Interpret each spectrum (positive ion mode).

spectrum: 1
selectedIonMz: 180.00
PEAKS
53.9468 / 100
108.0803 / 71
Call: Likely inorganic or metal-containing ion. A better scan would help confirm this. Retention 981 s.

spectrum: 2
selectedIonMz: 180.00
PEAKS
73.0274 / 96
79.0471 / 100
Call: Likely inorganic or metal-containing ion. A better scan would help confirm this. Retention 983 s.

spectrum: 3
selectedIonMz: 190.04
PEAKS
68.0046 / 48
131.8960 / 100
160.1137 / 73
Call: Likely inorganic or metal-containing ion. A better scan would help confirm this. Retention 986 s.

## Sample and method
Sample origin: Mus musculus
Instrument: ABI Sciex 5600 TripleTOF
Material: serum
Treatment: untreated control
Genotype: wild type
Sample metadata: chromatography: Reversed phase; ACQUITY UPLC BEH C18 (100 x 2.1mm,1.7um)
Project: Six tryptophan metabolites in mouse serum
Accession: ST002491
